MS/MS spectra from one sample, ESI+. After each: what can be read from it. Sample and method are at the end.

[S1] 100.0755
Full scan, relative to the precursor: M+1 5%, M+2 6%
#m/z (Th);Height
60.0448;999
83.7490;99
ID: Composition C5H10NO+; not identified further. A better scan would help confirm this. (p = 0.97). RT 32.4 min. Collision energy 53.
Peak assignments: m/z 60.0448 C2H6NO+ loss of C3H4
Candidates for C5H9NO [M+H]+, with the chance of each: alpha-Valerolactam, CCCC1NC1=O, p=0.11 | 3-propan-2-ylaziridin-2-one, CC(C)C1NC1=O, p=0.04 | not listed, p=0.85

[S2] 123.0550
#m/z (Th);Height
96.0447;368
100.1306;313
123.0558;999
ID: Likely formula C6H6N2O ([M+H]+, ion C6H7N2O+). A better scan would help confirm this. (p = 0.88) The spectrum may be mixed. RT 32.4 min. Collision energy 53.
Peak assignments: m/z 96.0447 C5H6NO+ loss of HCN | m/z 123.0558 C6H7N2O+ precursor
Candidates for C6H6N2O [M+H]+, with the chance of each: Nicotinamide, NC(=O)c1cccnc1, p=0.30 | Isonicotinamide, NC(=O)c1ccncc1, p=0.30 | not listed, p=0.40

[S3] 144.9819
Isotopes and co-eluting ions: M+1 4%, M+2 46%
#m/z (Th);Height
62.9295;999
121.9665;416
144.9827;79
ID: Likely inorganic or metal-containing ion. (p = 0.80). RT 32.4 min. Collision energy 53.

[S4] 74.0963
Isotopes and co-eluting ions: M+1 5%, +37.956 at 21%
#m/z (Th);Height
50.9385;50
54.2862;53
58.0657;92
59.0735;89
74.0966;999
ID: Likely formula C4H11N ([M+H]+, ion C4H12N+). (p = 0.79). RT 32.4 min. Collision energy 53.
Peak assignments: m/z 58.0657 C3H8N+ loss of CH4 | m/z 74.0966 C4H12N+ precursor
Candidates, with the chance of each: N,N-Dimethylethylamine, CCN(C)C as [M+H]+, p=0.37 | Tetramethylammonium, C[N+](C)(C)C as [M]+, p=0.15 | Diethylamine, CCNCC as [M+H]+, p=0.11 | not listed, p=0.37

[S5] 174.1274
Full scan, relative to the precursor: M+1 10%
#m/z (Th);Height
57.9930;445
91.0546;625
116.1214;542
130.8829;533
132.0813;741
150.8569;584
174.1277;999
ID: Likely formula C12H15N ([M+H]+, ion C12H16N+). RT 32.4 min. Collision energy 53.

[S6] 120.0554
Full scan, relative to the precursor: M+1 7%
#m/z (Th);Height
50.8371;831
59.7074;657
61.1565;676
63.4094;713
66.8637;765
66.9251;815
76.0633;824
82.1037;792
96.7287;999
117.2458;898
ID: Best ion formula, uncertain: C6H6N3+. Much of the strong signal is not assigned to this ion. RT 32.4 min. Collision energy 53.

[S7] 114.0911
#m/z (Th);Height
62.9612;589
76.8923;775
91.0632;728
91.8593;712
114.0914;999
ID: Composition C6H12NO+; not identified further. Much of the strong signal is not assigned to this ion. The spectrum may be mixed. RT 32.4 min. Collision energy 53.

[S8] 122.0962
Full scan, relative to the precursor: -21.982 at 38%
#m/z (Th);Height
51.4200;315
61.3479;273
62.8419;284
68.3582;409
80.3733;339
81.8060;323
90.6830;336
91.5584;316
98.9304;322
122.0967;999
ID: Best ion formula, uncertain: C8H12N+. A better scan would help confirm this. Much of the strong signal is not assigned to this ion. RT 32.4 min. Collision energy 53.

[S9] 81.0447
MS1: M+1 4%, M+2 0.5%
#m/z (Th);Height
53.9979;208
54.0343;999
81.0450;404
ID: Likely formula C4H4N2 ([M+H]+, ion C4H5N2+). (p = 0.88). RT 32.5 min. Collision energy 53.
Peak assignments: m/z 54.0343 C3H4N+ loss of HCN | m/z 81.0450 C4H5N2+ precursor
Candidates for C4H4N2 [M+H]+, with the chance of each: Pyrimidine, c1cncnc1, p=0.29 | Pyridazine, c1ccnnc1, p=0.07 | Pyrazine, c1cnccn1, p=0.07 | not listed, p=0.57

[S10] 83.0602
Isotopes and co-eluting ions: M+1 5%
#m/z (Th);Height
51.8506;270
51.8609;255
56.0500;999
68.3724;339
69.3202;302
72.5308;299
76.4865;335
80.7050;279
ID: Composition C4H7N2+; not identified further. A better scan would help confirm this. Much of the strong signal is not assigned to this ion. RT 32.5 min. Collision energy 53.

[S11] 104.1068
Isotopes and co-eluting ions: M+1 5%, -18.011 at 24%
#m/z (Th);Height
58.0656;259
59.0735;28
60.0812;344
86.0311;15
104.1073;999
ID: Tentatively Choline, C[N+](C)(C)CCO (C5H14NO, [M]+). Class: Organonitrogen compounds. (p = 0.67). RT 32.5 min. Collision energy 53.
Peak assignments: m/z 58.0656 C3H8N+ loss of C2H6O | m/z 60.0812 C3H10N+ loss of C2H4O | m/z 104.1073 C5H14NO+ precursor
Candidates for C5H14NO [M]+, with the chance of each: Choline, C[N+](C)(C)CCO, p=0.67 | not listed, p=0.33

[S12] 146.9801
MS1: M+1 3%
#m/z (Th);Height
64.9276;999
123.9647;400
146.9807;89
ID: Likely inorganic or metal-containing ion. (p = 0.65). RT 32.5 min. Collision energy 53.

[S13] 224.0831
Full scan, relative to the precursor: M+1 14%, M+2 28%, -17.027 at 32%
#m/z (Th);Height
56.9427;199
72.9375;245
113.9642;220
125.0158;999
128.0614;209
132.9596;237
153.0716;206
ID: Composition C12H15ClNO+; not identified further. RT 32.5 min. Collision energy 53.

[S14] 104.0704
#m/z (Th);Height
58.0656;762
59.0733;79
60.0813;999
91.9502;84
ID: Likely formula C4H9NO2 ([M+H]+, ion C4H10NO2+). (p = 0.74) The spectrum may be mixed. RT 32.5 min. Collision energy 53.
Peak assignments: m/z 58.0656 C3H8N+ loss of CH2O2 | m/z 60.0813 C3H10N+ loss of CO2

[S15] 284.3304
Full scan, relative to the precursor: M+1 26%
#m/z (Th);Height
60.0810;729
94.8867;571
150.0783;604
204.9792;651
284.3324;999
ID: Composition C19H42N+; not identified further. Much of the strong signal is not assigned to this ion. RT 32.5 min. Collision energy 53.

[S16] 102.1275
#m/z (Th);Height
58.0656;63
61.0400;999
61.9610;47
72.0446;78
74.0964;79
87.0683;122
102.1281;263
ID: Composition C6H16N+; not identified further. Much of the strong signal is not assigned to this ion. The spectrum may be mixed. RT 32.5 min. Collision energy 53.

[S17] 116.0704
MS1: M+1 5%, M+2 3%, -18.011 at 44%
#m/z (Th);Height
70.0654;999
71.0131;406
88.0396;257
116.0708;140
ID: Tentatively Proline, O=C(O)C1CCCN1 (C5H9NO2, [M+H]+). Class: Carboxylic acids and derivatives. (p = 0.59). RT 32.5 min. Collision energy 53.
Peak assignments: m/z 70.0654 C4H8N+ loss of CH2O2 | m/z 71.0131 C3H3O2+ loss of C2H7N | m/z 88.0396 C3H6NO2+ loss of C2H4 | m/z 116.0708 C5H10NO2+ precursor
Candidates for C5H9NO2 [M+H]+, with the chance of each: Proline, O=C(O)C1CCCN1, p=0.59 | not listed, p=0.41

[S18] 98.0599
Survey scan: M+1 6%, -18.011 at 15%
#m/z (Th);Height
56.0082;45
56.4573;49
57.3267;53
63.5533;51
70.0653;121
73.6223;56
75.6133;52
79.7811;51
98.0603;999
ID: Composition C5H8NO+; not identified further. A better scan would help confirm this. RT 32.5 min. Collision energy 53.

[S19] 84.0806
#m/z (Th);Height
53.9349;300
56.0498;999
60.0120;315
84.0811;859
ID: Likely formula C5H9N ([M+H]+, ion C5H10N+). (p = 0.77) The spectrum may be mixed. RT 32.5 min. Collision energy 53.
Peak assignments: m/z 56.0498 C3H6N+ loss of C2H4 | m/z 84.0811 C5H10N+ precursor
Candidates for C5H9N [M+H]+, with the chance of each: Pentanenitrile, CCCCC#N, p=0.33 | 2-Methylbutyronitrile, CCC(C)C#N, p=0.06 | 1-methyl-1-azaspiro[2.2]pentane, CN1CC12CC2, p=0.04 | not listed, p=0.57

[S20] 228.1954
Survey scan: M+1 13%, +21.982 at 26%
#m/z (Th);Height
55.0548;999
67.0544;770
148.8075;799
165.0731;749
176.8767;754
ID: Composition C13H26NO2+; not identified further. Much of the strong signal is not assigned to this ion. RT 32.5 min. Collision energy 53.

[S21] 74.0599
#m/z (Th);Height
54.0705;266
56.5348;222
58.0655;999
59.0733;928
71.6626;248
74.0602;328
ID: Composition C3H8NO+; not identified further. The spectrum may be mixed. RT 32.5 min. Collision energy 53.

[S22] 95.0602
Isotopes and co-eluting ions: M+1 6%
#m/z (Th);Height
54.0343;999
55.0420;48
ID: Composition C5H7N2+; not identified further. (p = 1.00). RT 32.6 min. Collision energy 53.
Peak assignments: m/z 54.0343 C3H4N+ loss of C2H3N

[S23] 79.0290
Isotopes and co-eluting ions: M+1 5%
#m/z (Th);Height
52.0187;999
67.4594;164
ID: Composition C4H3N2+; not identified further. A better scan would help confirm this. (p = 0.98). RT 32.6 min. Collision energy 53.
Peak assignments: m/z 52.0187 C3H2N+ loss of HCN

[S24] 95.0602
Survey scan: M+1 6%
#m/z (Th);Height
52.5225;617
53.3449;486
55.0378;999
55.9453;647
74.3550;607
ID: Composition C5H7N2+; not identified further. A better scan would help confirm this. Much of the strong signal is not assigned to this ion. RT 32.6 min. Collision energy 53.

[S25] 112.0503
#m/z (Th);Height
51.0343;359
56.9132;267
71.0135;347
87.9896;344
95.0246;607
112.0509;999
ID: Likely formula C4H5N3O ([M+H]+, ion C4H6N3O+). RT 32.6 min. Collision energy 53.

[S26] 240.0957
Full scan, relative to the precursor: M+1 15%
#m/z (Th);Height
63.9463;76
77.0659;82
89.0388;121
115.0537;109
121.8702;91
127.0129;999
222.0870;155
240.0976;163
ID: Composition C13H17ClNO+; not identified further. What was isolated is the M+2 isotope of that ion. RT 32.6 min. Collision energy 53.

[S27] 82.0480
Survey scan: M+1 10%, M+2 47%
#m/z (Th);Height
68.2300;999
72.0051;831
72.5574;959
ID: Composition C4H5N2+; not identified further. What was isolated is the M+1 isotope of that ion. RT 32.7 min. Collision energy 53.

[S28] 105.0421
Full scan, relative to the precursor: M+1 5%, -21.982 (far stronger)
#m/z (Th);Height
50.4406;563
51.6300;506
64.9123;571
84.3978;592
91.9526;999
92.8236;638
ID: Composition C4H6N2Na+; not identified further. Another ion of the same compound would help confirm this. Much of the strong signal is not assigned to this ion. RT 32.7 min. Collision energy 53.

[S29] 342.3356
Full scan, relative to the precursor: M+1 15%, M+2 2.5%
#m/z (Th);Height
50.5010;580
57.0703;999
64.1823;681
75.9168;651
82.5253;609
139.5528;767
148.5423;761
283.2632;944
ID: Composition C21H44NO2+; not identified further. Much of the strong signal is not assigned to this ion. RT 32.7 min. Collision energy 53.

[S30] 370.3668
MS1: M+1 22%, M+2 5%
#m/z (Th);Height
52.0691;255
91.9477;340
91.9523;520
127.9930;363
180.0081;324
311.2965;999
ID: Best ion formula, uncertain: C23H48NO2+. Much of the strong signal is not assigned to this ion. RT 32.7 min. Collision energy 53.

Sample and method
Species: Rattus norvegicus
MS platform: Thermo Q Exactive Orbitrap
Dose: 15 mg/kg/day
Material: serum
Time: 3 weeks treatment
Treatment: fluoxetine
Health: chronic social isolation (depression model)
Sample metadata: group: Chronic social isolation
Data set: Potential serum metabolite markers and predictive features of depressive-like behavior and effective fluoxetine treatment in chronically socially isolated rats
